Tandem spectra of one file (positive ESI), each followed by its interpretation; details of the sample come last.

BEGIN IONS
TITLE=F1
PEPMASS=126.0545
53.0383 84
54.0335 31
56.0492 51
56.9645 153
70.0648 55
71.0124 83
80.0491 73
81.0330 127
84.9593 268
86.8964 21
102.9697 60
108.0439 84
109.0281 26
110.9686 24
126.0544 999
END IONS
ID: Ion C6H8NO2+, likely [M+H]+ of C6H7NO2; structure open. Estimated probability 0.79. Retention 8.5 min. Energy setting: 35.
Ranked candidates for C6H7NO2 [M+H]+: 7-methyl-4H-1,4-oxazepin-5-one, CC1=CC(=O)NC=CO1 9% | 2-methyl-4H-1,4-oxazepin-5-one, CC1=CNC(=O)C=CO1 6% | Cc1occc(=O)c1N (in silico) 4% | 2-methyl-1,4-oxazepin-6-ol, CC1=CN=CC(O)=CO1 3% | Cc1c(N)occc1=O (in silico) 3% | other 75%
Peak formulas, by exact mass: 53.0383 C4H5+ (loss of C2H3NO2) | 54.0335 C3H4N+ (loss of C3H4O2) | 56.0492 C3H6N+ (loss of C3H2O2) | 70.0648 C4H8N+ (loss of C2O2) | 71.0124 C3H3O2+ (loss of C3H5N) | 80.0491 C5H6N+ (loss of CH2O2) | 81.0330 C5H5O+ (loss of CH3NO) | 108.0439 C6H6NO+ (loss of H2O) | 109.0281 C6H5O2+ (loss of NH3) | 126.0544 C6H8NO2+ precursor

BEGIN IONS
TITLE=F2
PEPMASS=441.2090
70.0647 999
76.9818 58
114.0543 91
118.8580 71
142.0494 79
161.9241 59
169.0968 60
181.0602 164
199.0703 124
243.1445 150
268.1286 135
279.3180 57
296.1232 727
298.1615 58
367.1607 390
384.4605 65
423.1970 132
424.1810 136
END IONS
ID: Mass differences fit NH3 to 424.1810, H2O to 423.1970. Formula: undetermined. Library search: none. Retention 8.5 min. Energy setting: 35.

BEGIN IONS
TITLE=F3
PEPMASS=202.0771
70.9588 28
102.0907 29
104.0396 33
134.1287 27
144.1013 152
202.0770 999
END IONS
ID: Best ion formula, uncertain: C2H12N5O6+. May be an in-source fragment. Retention 8.5 min. Energy setting: 35.

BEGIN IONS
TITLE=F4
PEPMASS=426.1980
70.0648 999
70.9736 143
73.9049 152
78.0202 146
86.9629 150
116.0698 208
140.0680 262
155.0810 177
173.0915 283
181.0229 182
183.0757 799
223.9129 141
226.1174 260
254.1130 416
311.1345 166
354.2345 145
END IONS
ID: Formula: undetermined. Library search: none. Retention 8.4 min. Energy setting: 35.

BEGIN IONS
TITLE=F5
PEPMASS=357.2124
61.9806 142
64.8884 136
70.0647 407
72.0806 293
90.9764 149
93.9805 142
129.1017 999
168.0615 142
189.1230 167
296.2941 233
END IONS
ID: Best ion formula, uncertain: C16H29N4O5+. This ion alone may not settle the call. Estimated probability 0.80. Retention 8.5 min. Energy setting: 35.
Peak formulas, by exact mass: 70.0647 C4H8N+ | 72.0806 C4H10N+ | 129.1017 C6H13N2O+ | 168.0615 C3H10N3O5+ (loss of C13H19N) | 189.1230 C8H17N2O3+ (loss of C8H12N2O2)

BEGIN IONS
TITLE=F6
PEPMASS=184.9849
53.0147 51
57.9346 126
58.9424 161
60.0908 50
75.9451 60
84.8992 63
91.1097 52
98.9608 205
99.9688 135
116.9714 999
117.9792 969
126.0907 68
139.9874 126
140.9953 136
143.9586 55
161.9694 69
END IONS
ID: Reads as inorganic or metal-containing ion. Estimated probability 0.80. Retention 8.5 min. Energy setting: 35.

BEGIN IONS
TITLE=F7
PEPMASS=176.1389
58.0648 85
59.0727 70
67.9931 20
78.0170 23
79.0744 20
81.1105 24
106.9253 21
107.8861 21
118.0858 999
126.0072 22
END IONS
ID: Best ion formula, uncertain: C7H18N3O2+. Estimated probability 0.84. Retention 8.5 min. Energy setting: 35.
Peak formulas, by exact mass: 58.0648 C3H8N+ (loss of C4H10N2O2) | 118.0858 C5H12NO2+ (loss of C2H6N2)

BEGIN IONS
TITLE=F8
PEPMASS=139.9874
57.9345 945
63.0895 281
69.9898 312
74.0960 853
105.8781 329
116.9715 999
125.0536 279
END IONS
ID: Reads as inorganic or metal-containing ion. This scan alone may not settle the call. Estimated probability 0.78. The spectrum may be mixed. Retention 8.5 min. Energy setting: 35.

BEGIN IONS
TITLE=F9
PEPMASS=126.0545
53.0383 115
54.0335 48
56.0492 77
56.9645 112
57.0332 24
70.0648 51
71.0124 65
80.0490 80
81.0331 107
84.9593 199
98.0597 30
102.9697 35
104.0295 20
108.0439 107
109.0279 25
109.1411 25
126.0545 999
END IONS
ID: Ion C6H8NO2+, likely [M+H]+ of C6H7NO2; structure open. Estimated probability 0.79. Retention 8.5 min. Energy setting: 35.
Ranked candidates for C6H7NO2 [M+H]+: 7-methyl-4H-1,4-oxazepin-5-one, CC1=CC(=O)NC=CO1 9% | 2-methyl-4H-1,4-oxazepin-5-one, CC1=CNC(=O)C=CO1 6% | Cc1occc(=O)c1N (in silico) 4% | 2-methyl-1,4-oxazepin-6-ol, CC1=CN=CC(O)=CO1 3% | Cc1c(N)occc1=O (in silico) 3% | other 75%
Peak formulas, by exact mass: 53.0383 C4H5+ (loss of C2H3NO2) | 54.0335 C3H4N+ (loss of C3H4O2) | 56.0492 C3H6N+ (loss of C3H2O2) | 57.0332 C3H5O+ (loss of C3H3NO) | 70.0648 C4H8N+ (loss of C2O2) | 71.0124 C3H3O2+ (loss of C3H5N) | 80.0490 C5H6N+ (loss of CH2O2) | 81.0331 C5H5O+ (loss of CH3NO) | 98.0597 C5H8NO+ (loss of CO) | 108.0439 C6H6NO+ (loss of H2O) | 109.0279 C6H5O2+ (loss of NH3) | 126.0545 C6H8NO2+ precursor

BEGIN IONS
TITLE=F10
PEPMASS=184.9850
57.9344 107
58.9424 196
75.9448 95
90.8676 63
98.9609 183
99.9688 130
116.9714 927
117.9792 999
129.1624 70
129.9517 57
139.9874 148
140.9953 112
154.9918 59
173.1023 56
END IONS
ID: Reads as inorganic or metal-containing ion. Estimated probability 0.80. Retention 8.6 min. Energy setting: 35.

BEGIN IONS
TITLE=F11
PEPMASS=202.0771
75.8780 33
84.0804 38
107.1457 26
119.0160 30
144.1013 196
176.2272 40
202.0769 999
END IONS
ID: Formula: undetermined. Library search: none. Retention 8.4 min. Energy setting: 35.

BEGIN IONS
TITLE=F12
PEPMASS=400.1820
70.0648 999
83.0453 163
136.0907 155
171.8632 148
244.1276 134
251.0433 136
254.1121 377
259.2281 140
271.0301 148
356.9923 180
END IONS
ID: Ion C16H26N5O7+, likely [M+H]+ of C16H25N5O7; structure open. Estimated probability 0.71. Retention 8.5 min. Energy setting: 35.
Peak formulas, by exact mass: 70.0648 C4H8N+ | 244.1276 C10H18N3O4+ (loss of C6H8N2O3) | 254.1121 C11H16N3O4+ (loss of C5H10N2O3) | 271.0301 C8H7N4O7+ (loss of C8H19N)

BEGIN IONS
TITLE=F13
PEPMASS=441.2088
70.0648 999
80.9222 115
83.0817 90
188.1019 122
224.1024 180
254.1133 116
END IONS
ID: Best ion formula, uncertain: C18H29N6O7+. This ion alone may not settle the call. Estimated probability 0.60. Retention 8.6 min. Energy setting: 35.
Peak formulas, by exact mass: 70.0648 C4H8N+ | 188.1019 C7H14N3O3+ | 224.1024 C10H14N3O3+

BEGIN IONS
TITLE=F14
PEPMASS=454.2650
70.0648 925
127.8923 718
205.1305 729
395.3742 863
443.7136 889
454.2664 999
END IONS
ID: The ion is C21H36N5O6+. This scan alone may not settle the call. Retention 8.5 min. Energy setting: 35.

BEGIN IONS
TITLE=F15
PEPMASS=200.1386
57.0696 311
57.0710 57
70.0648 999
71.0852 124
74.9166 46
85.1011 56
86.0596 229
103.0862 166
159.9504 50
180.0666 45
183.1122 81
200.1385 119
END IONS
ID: Ion C9H18N3O2+, likely [M+H]+ of C9H17N3O2; structure open. Class: Carboxylic acids and derivatives. Estimated probability 0.88. The spectrum may be mixed. Retention 8.6 min. Energy setting: 35.
Ranked candidates for C9H17N3O2 [M+H]+: N-(4-amino-4-oxobutyl)pyrrolidine-2-carboxamide, NC(=O)CCCNC(=O)C1CCCN1 19% | 2-amino-N-(4-amino-4-oxobutyl)pent-4-enamide, C=CCC(N)C(=O)NCCCC(N)=O 4% | other 77%
Peak formulas, by exact mass: 57.0696 C4H9+ (loss of C5H9N3O2) | 70.0648 C4H8N+ (loss of C5H10N2O2) | 71.0852 C5H11+ (loss of C4H7N3O2) | 85.1011 C6H13+ (loss of C3H5N3O2) | 86.0596 C4H8NO+ (loss of C5H10N2O) | 103.0862 C4H11N2O+ (loss of C5H7NO) | 183.1122 C9H15N2O2+ (loss of NH3) | 200.1385 C9H18N3O2+ precursor

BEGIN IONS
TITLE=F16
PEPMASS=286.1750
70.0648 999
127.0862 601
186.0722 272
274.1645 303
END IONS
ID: Best ion formula, uncertain: C13H24N3O4+. Estimated probability 0.52. Retention 8.5 min. Energy setting: 35.
Ranked candidates for C13H23N3O4 [M+H]+: Gly-Pro-Leu, CC(C)CC(NC(=O)C1CCCN1C(=O)CN)C(=O)O 28% | other 72%
Peak formulas, by exact mass: 70.0648 C4H8N+ | 127.0862 C6H11N2O+ (loss of C7H13NO3)

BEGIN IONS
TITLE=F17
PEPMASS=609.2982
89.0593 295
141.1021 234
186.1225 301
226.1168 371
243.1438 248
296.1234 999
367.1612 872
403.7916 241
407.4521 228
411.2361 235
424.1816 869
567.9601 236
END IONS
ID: Best ion formula, uncertain: C26H41N8O9+. Estimated probability 0.72. Retention 8.5 min. Energy setting: 35.
Peak formulas, by exact mass: 89.0593 C4H9O2+ | 141.1021 C7H13N2O+ | 186.1225 C8H16N3O2+ | 226.1168 C10H16N3O3+ | 243.1438 C10H19N4O3+ | 424.1816 C18H26N5O7+ (loss of C8H15N3O2)

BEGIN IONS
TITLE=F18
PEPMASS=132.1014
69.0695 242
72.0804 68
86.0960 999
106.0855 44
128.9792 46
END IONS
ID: [M+H]+ of C6H13NO2; a weak lead is Leucine, CC(C)CC(N)C(=O)O or something close to it. Class: Carboxylic acids and derivatives. Estimated probability 0.54. Retention 8.5 min. Energy setting: 35.
Ranked candidates for C6H13NO2 [M+H]+: Leucine, CC(C)CC(N)C(=O)O 54% | Isoleucine, CCC(C)C(N)C(=O)O 9% | other 37%
Peak formulas, by exact mass: 69.0695 C5H9+ (loss of CH5NO2) | 72.0804 C4H10N+ (loss of C2H4O2) | 86.0960 C5H12N+ (loss of CH2O2) | 106.0855 C4H12NO2+ (loss of C2H2)

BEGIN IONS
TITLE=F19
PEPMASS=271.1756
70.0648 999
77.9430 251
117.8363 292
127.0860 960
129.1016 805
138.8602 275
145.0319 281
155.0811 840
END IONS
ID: Ion C12H23N4O3+, likely [M+H]+ of C12H22N4O3; structure open. Estimated probability 0.85. Retention 8.5 min. Energy setting: 35.
Ranked candidates for C12H22N4O3 [M+H]+: CC(C)C(NC(=O)CNC(=O)C1CCCN1)C(N)=O (in silico) 9% | CC(C)C(NC(=O)C1CCCN1C(=O)CN)C(N)=O (in silico) 6% | other 85%
Peak formulas, by exact mass: 70.0648 C4H8N+ | 127.0860 C6H11N2O+ (loss of C6H12N2O2) | 129.1016 C6H13N2O+ (loss of C6H10N2O2) | 155.0811 C7H11N2O2+ (loss of C5H12N2O)

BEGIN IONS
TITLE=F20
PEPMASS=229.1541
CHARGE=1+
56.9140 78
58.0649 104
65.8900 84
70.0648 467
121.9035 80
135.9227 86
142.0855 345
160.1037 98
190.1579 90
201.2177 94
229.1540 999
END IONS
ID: Ion C11H21N2O3+, likely [M+H]+ of C11H20N2O3; structure open. This scan alone may not settle the call. Estimated probability 0.83. Retention 8.6 min. Energy setting: 35.
Ranked candidates for C11H20N2O3 [M+H]+: CC(C)NC(=O)C1CCCN1C(=O)C(C)O 8% | Tmap, CC(C(=O)N1CCCC1C(=O)[O-])[N+](C)(C)C 3% | other 89%
Peak formulas, by exact mass: 58.0649 C3H8N+ (loss of C8H13NO3) | 70.0648 C4H8N+ (loss of C7H13NO3) | 142.0855 C7H12NO2+ (loss of C4H9NO) | 229.1540 C11H21N2O3+ precursor

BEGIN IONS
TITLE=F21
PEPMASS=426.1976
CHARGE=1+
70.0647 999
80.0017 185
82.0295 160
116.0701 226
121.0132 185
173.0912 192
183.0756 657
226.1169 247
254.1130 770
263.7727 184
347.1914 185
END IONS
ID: Formula: undetermined. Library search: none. Retention 8.5 min. Energy setting: 35.

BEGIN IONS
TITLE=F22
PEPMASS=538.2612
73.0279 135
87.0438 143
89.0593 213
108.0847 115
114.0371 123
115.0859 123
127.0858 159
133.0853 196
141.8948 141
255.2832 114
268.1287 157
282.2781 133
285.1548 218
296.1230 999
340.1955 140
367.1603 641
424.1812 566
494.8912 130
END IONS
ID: Formula: undetermined. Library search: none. Retention 8.6 min. Energy setting: 35.

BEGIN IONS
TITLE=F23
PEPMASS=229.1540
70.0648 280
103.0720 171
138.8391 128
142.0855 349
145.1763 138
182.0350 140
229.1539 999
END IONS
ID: Best ion formula, uncertain: C11H21N2O3+. Estimated probability 0.52. Retention 8.5 min. Energy setting: 35.
Peak formulas, by exact mass: 70.0648 C4H8N+ (loss of C7H13NO3) | 142.0855 C7H12NO2+ (loss of C4H9NO) | 229.1539 C11H21N2O3+ precursor

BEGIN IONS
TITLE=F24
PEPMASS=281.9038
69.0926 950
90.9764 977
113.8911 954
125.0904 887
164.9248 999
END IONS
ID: Reads as inorganic or metal-containing ion. Estimated probability 0.65. Retention 8.5 min. Energy setting: 35.

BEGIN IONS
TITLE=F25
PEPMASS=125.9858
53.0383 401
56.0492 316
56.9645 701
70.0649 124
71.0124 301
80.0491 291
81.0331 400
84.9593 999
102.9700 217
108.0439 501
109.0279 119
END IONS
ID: Formula: undetermined. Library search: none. The spectrum may be mixed. Retention 8.5 min. Energy setting: 35.

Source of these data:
Source: Homo sapiens
Instrument: Obitrap ID-X Tribrid
Study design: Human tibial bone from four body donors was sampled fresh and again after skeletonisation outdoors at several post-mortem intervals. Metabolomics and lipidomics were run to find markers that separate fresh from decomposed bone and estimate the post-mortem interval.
Run details: clinical group: deceased body donor; decomposition stage: Skeletonised; time: 790 days post-mortem; material: tibial bone; method: HILIC, positive ESI, metabolomics
Title: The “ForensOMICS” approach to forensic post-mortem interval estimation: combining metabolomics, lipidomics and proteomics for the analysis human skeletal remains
